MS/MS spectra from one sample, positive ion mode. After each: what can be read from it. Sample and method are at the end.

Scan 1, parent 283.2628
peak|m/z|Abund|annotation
1|81.069|20|
2|83.085|29|C6H11+
3|85.100|23|C6H13+ (C12H22O2 lost)
4|95.083|20|
5|97.100|24|C7H13+ (C11H22O2 lost)
6|107.085|18|C8H11+ (C10H24O2 lost)
7|111.117|24|C8H15+ (C10H20O2 lost)
8|121.100|20|
9|125.095|28|C8H13O+ (C10H22O lost)
10|135.115|22|
11|139.110|21|
12|149.133|34|C11H17+ (C7H18O2 lost)
13|163.148|21|
14|167.144|19|
15|181.157|22|C12H21O+ (C6H14O lost)
16|247.243|73|
17|265.253|100|C18H33O+ (H2O lost)
18|266.255|23|
ID: Composition C18H35O2+; not identified further. This scan alone may not settle the call. Confidence 0.98. RT = 7.7 min

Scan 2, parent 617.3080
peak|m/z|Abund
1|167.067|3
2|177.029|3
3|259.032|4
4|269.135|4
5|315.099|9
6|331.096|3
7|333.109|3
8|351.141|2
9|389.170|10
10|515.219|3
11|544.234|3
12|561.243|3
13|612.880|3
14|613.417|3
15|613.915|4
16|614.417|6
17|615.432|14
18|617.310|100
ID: Losses from the precursor: C4H8 to 561.243. RT = 7.5 min

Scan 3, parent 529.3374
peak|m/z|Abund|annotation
1|169.050|18|C8H9O4+
2|177.054|65|C10H9O3+
3|179.069|27|
4|195.065|17|C10H11O4+
5|205.049|9|C11H9O4+
6|207.065|26|C11H11O4+
7|223.059|81|C11H11O5+
8|224.064|12|
9|251.054|100|C12H11O6+
10|252.055|17|
11|269.066|28|C12H13O7+
12|279.123|13|C15H19O5+
13|307.122|12|
14|325.127|87|
15|326.125|9|
16|381.191|75|
17|382.197|13|
18|455.265|15|C24H39O8+ (C4H10O lost)
ID: Best ion formula, uncertain: C28H49O9+. Confidence 0.68. RT = 7.5 min

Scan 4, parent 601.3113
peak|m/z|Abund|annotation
1|177.028|1|C4H11NaO4P+
2|179.067|3|C8H12NaO3+
3|180.070|1|
4|213.027|1|
5|259.034|4|C8H13NaO6P+
6|315.097|12|
7|316.100|1|
8|443.181|1|C19H33NaO8P+ (C9H18O2 lost)
9|471.175|3|C20H33NaO9P+ (C8H18O lost)
10|472.179|1|
11|499.243|3|
12|500.246|1|
13|501.258|1|
14|527.237|5|C24H41NaO9P+ (C4H10O lost)
15|528.240|1|
16|545.248|5|C24H43NaO10P+ (C4H8 lost)
17|546.253|1|
18|601.312|100|C28H51NaO10P+ precursor
ID: Ion C28H51NaO10P+, likely [M+Na]+ of C28H51O10P; structure open. Confidence 0.84. RT = 7.4 min

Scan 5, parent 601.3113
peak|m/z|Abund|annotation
1|177.028|1|C4H11NaO4P+
2|179.067|3|C8H12NaO3+
3|259.034|4|C8H13NaO6P+
4|315.096|10|C12H21NaO6P+
5|316.100|2|
6|409.261|1|
7|427.184|1|C19H33NaO7P+ (C9H18O3 lost)
8|443.179|1|C19H33NaO8P+ (C9H18O2 lost)
9|471.175|3|C20H33NaO9P+ (C8H18O lost)
10|472.178|1|
11|499.242|3|
12|500.245|1|
13|501.258|1|
14|527.238|5|C24H41NaO9P+ (C4H10O lost)
15|528.243|1|
16|545.248|5|C24H43NaO10P+ (C4H8 lost)
17|546.255|1|
18|601.312|100|C28H51NaO10P+ precursor
ID: Ion C28H51NaO10P+, likely [M+Na]+ of C28H51O10P; structure open. Confidence 0.84. RT = 7.3 min

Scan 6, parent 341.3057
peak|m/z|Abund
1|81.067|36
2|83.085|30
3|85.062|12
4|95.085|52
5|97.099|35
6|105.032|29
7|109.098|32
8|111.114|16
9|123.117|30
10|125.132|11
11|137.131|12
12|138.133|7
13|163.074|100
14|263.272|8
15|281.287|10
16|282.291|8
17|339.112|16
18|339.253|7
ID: Composition C21H41O3+; not identified further. This scan alone may not settle the call. RT = 7.5 min

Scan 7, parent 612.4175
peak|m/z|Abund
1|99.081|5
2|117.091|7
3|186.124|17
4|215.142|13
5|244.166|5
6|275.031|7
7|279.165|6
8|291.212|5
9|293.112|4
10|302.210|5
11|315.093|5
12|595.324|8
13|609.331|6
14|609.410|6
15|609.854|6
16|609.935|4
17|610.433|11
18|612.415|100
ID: By mass alone: 99.081 C6H11O+. RT = 7.4 min

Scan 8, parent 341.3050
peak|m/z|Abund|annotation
1|81.069|92|C6H9+
2|83.086|38|C6H11+
3|85.099|18|
4|93.067|9|
5|95.083|85|
6|97.100|69|C7H13+
7|105.034|29|
8|109.101|61|C8H13+
9|111.115|32|
10|123.116|50|C9H15+
11|135.115|13|
12|137.129|13|
13|149.129|10|
14|150.139|9|
15|163.075|100|
16|221.235|10|
17|281.282|33|C19H37O+ (C2H4O2 lost)
18|339.114|9|
ID: Composition C21H41O3+; not identified further. Confidence 0.98. RT = 7.5 min

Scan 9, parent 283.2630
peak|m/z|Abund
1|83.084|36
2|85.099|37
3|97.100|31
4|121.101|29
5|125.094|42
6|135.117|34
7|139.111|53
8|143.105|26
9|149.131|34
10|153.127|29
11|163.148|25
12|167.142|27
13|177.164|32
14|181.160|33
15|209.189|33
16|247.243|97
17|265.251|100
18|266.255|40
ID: Composition C18H35O2+; not identified further. This scan alone may not settle the call. RT = 7.6 min

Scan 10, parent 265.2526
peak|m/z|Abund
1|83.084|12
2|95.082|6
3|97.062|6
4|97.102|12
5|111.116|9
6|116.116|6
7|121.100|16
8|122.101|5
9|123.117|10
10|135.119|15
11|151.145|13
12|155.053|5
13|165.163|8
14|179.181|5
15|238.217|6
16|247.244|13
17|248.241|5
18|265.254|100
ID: Ion C18H33O+, likely [M+H-H2O]+ of C18H34O2; structure open. RT = 7.7 min

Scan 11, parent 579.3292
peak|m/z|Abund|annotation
1|145.003|11|
2|152.994|14|C3H6O5P+
3|162.978|13|C4H4O5P+
4|180.989|50|C4H6O6P+
5|188.994|16|C6H6O5P+
6|207.005|10|C6H8O6P+
7|216.989|21|C7H6O6P+
8|219.005|11|C7H8O6P+
9|235.000|54|C7H8O7P+
10|237.052|10|C8H14O6P+
11|244.985|23|C8H6O7P+
12|262.994|100|C8H8O8P+
13|263.999|9|
14|319.057|16|
15|449.195|48|C20H34O9P+ (C8H18O lost)
16|505.256|34|C24H42O9P+ (C4H10O lost)
17|523.265|20|C24H44O10P+ (C4H8 lost)
18|579.329|58|C28H52O10P+ precursor
ID: Best ion formula, uncertain: C28H52O10P+. Confidence 0.67. RT = 7.4 min

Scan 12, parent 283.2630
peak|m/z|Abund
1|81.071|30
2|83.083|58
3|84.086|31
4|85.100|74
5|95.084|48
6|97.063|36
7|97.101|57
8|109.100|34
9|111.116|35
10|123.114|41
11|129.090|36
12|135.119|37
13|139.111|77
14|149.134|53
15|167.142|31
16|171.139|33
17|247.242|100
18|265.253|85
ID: Composition C18H35O2+; not identified further. This scan alone may not settle the call. RT = 7.6 min

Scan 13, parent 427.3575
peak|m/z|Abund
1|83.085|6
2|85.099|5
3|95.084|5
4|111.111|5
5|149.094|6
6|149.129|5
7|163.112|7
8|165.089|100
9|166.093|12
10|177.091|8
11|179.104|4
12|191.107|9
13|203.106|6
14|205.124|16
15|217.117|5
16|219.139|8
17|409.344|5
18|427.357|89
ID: Composition C29H47O2+; not identified further. This scan alone may not settle the call. RT = 7.4 min

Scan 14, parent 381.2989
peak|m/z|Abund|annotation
1|81.032|7|
2|81.068|9|
3|87.043|11|C4H7O2+
4|95.048|21|
5|95.084|8|
6|109.097|9|
7|113.058|42|
8|208.184|4|
9|221.192|5|
10|225.186|9|C14H25O2+ (C9H16O2 lost)
11|239.200|6|C15H27O2+ (C8H14O2 lost)
12|247.240|8|C18H31+ (C5H10O4 lost)
13|285.260|6|
14|303.268|76|C21H35O+ (C2H6O3 lost)
15|304.271|15|
16|321.278|47|C21H37O2+ (C2H4O2 lost)
17|322.281|7|
18|381.297|100|C23H41O4+ precursor
ID: Best ion formula, uncertain: C23H41O4+. This scan alone may not settle the call. Confidence 0.82. RT = 7.5 min

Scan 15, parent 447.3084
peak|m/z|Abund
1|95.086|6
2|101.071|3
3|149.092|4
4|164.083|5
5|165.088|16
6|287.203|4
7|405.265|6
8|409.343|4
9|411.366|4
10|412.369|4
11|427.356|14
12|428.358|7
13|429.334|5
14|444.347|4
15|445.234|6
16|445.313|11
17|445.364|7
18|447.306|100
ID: Tentatively isopropyl unoprostone, CCCCCCCC(=O)CCC1C(O)CC(O)C1CC=CCCCC(=O)OC(C)C (C25H44O5, [M+Na]+). RT = 7.7 min

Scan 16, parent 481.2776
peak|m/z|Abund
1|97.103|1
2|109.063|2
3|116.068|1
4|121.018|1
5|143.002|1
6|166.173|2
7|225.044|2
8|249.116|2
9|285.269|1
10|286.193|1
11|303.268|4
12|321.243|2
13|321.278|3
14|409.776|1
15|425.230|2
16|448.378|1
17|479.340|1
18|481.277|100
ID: Best ion formula, uncertain: C24H42NaO8+. Another ion of the same compound would help confirm this. RT = 7.3 min

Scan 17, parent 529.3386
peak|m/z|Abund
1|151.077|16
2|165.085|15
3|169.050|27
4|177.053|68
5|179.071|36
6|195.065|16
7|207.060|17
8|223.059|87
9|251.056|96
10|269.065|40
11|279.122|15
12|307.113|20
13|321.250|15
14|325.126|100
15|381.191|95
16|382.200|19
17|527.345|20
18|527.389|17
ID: Best ion formula, uncertain: C28H49O9+. This scan alone may not settle the call. RT = 7.5 min

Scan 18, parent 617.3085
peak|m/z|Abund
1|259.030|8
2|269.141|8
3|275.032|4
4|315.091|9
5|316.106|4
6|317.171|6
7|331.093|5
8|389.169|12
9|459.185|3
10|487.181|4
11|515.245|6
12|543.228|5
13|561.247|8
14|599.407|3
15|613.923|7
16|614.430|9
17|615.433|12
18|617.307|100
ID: Losses from the precursor: C4H8 to 561.247. RT = 7.5 min

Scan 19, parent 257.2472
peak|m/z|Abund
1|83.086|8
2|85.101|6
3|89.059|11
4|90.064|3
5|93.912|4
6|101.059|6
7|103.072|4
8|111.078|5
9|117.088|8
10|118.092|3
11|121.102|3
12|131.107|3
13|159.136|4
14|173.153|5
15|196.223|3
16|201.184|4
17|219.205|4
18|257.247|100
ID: Composition C16H33O2+; not identified further. RT = 7.5 min

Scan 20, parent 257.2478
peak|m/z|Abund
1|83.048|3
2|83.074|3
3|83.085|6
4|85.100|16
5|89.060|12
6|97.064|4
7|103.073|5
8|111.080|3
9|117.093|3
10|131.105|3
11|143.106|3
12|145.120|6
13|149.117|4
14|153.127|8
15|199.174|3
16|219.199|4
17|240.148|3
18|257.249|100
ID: Ion C16H33O2+, likely [M+H]+ of C16H32O2; structure open. RT = 7.6 min

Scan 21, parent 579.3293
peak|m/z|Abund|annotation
1|145.004|11|C5H6O3P+
2|152.994|13|C3H6O5P+
3|162.979|12|C4H4O5P+
4|180.989|54|C4H6O6P+
5|188.995|16|C6H6O5P+
6|216.989|23|C7H6O6P+
7|235.000|49|C7H8O7P+
8|237.052|10|C8H14O6P+
9|244.984|25|C8H6O7P+
10|262.995|100|C8H8O8P+
11|293.114|9|C12H22O6P+
12|319.058|16|
13|375.120|10|
14|449.193|47|C20H34O9P+ (C8H18O lost)
15|450.195|11|
16|505.256|39|C24H42O9P+ (C4H10O lost)
17|523.267|18|C24H44O10P+ (C4H8 lost)
18|579.330|58|C28H52O10P+ precursor
ID: Best ion formula, uncertain: C28H52O10P+. Confidence 0.67. RT = 7.3 min

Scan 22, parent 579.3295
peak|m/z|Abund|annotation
1|145.004|11|C5H6O3P+
2|152.995|15|C3H6O5P+
3|162.978|12|C4H4O5P+
4|180.989|50|C4H6O6P+
5|188.994|18|C6H6O5P+
6|207.004|9|C6H8O6P+
7|216.989|22|C7H6O6P+
8|235.000|56|C7H8O7P+
9|244.983|25|C8H6O7P+
10|262.994|100|C8H8O8P+
11|263.997|9|
12|319.057|17|
13|375.120|9|
14|449.193|45|C20H34O9P+ (C8H18O lost)
15|450.196|9|
16|505.256|35|C24H42O9P+ (C4H10O lost)
17|523.266|14|C24H44O10P+ (C4H8 lost)
18|579.329|60|C28H52O10P+ precursor
ID: Best ion formula, uncertain: C28H52O10P+. Confidence 0.67. RT = 7.3 min

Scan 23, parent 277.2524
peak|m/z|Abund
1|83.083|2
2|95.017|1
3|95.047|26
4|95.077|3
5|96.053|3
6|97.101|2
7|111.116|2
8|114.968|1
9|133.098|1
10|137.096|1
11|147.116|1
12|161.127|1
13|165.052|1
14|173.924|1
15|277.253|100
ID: Composition C19H33O+; not identified further. This scan alone may not settle the call. RT = 7.4 min

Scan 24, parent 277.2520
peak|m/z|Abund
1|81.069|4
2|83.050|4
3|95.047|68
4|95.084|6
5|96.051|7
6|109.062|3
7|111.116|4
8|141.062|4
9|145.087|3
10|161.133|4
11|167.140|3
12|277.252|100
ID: Composition C19H33O+; not identified further. This scan alone may not settle the call. RT = 7.3 min

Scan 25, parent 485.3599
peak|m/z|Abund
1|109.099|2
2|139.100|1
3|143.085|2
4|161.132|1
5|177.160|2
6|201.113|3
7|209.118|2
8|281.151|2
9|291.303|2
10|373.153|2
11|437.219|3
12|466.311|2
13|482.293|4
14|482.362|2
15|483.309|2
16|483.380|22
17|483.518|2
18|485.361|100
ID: Best ion formula, uncertain: C31H49O4+. This scan alone may not settle the call. RT = 7.4 min

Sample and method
Source: Homo sapiens
Acquired on: maXis
Study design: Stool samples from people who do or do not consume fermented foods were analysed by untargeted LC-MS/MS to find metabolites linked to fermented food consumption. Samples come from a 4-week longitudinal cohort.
Sample: material: feces
Project: Danone fermentation study
Tags: fecal, fermentation, fermented foods
